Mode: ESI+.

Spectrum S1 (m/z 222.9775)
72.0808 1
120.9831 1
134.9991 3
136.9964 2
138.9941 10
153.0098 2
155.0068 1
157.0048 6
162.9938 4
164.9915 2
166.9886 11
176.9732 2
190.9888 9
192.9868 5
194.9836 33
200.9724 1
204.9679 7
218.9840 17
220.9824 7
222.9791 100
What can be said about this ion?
Mass differences fit H2O to 204.9679, CO to 194.9836. RT 0.8 min.

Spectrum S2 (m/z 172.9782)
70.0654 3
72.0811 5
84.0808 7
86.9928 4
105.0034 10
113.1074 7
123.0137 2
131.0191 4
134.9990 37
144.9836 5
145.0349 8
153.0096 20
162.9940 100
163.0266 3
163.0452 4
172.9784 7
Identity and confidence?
No annotation. RT 0.8 min.

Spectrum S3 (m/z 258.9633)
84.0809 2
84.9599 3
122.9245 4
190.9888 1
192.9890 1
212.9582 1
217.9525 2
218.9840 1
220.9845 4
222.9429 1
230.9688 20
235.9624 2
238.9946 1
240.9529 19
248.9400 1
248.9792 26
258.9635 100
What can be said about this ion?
Reads as inorganic or metal-containing ion. RT 0.9 min.

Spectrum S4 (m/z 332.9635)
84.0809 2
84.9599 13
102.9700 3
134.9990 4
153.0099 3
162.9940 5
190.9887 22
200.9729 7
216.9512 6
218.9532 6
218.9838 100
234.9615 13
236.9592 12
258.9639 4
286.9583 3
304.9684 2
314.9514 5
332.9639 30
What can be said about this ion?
Reads as inorganic or metal-containing ion. RT 0.9 min.

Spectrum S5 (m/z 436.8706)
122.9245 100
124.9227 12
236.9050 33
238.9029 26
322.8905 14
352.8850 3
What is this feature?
Reads as inorganic or metal-containing ion. RT 0.9 min.

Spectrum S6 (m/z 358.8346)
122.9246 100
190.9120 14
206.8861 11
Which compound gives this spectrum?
Reads as inorganic or metal-containing ion. RT 1.0 min.

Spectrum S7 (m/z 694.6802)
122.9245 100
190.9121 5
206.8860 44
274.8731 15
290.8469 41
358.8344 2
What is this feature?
Reads as inorganic or metal-containing ion. RT 1.0 min.

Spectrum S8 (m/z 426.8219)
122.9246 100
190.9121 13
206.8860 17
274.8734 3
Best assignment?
Reads as inorganic or metal-containing ion. RT 1.0 min.

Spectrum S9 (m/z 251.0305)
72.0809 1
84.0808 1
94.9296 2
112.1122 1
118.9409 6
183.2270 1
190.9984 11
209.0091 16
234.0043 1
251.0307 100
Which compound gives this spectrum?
No confident match or formula. RT 1.0 min.

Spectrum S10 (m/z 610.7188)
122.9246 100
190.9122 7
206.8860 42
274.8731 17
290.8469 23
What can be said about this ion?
Reads as inorganic or metal-containing ion. RT 1.0 min.

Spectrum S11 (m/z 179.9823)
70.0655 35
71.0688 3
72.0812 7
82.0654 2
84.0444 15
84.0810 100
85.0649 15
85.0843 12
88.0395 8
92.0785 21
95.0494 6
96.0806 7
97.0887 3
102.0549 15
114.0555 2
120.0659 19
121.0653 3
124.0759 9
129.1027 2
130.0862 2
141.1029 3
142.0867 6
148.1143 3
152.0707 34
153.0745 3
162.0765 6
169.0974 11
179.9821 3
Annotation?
Unknown. RT 1.0 min.

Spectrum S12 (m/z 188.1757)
72.0448 4 C3H6NO+
72.0811 47 C4H10N+ (piece *CCCCN)
84.0446 4 C4H6NO+
84.0810 30 C5H10N+
86.0600 3
87.0440 7
100.0758 29 C5H10NO+ (piece *CCCNC(C)=O)
112.1122 26 C7H14N+
114.0914 67 C6H12NO+
117.1023 3
124.0759 5
125.0796 7
130.0863 6
131.1181 12 C6H15N2O+ (piece *CNCCCNC(C)=O)
143.1183 3
152.0712 3
170.0643 2
170.1656 3
171.1494 97 C9H19N2O+
188.1759 100 precursor
What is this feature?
Likely N1-Acetylspermidine, CC(=O)NCCCNCCCCN (C9H21N3O, [M+H]+). Class: Carboximidic acids and derivatives. RT 1.0 min.
Candidates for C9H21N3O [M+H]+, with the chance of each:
N1-Acetylspermidine, CC(=O)NCCCNCCCCN, p=86%
something else, p=14%

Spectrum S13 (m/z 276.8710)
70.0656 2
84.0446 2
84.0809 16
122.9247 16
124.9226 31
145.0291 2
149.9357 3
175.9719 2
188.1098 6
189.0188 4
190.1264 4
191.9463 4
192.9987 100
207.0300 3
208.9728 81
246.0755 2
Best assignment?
Reads as inorganic or metal-containing ion. A better scan would help confirm this. RT 1.0 min.

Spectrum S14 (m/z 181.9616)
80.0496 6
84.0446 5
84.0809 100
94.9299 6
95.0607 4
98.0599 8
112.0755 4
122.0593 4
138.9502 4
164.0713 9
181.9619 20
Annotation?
Reads as inorganic or metal-containing ion. A better scan would help confirm this. RT 1.1 min.

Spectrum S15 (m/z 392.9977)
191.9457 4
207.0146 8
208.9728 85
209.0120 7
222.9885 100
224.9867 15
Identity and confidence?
Reads as inorganic or metal-containing ion. RT 1.1 min.

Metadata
Species: Solanum lycopersicum
Mass spectrometer: Q Exactive
Study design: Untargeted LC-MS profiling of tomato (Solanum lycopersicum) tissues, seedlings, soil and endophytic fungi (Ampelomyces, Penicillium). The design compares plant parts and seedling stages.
Time: 48h
Method: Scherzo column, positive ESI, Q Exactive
Material: Seedling
Extract: methanol-water (1:1)
Dataset: Tomato Endophyte Positive Mode
Tags: Tomato, Endophyte
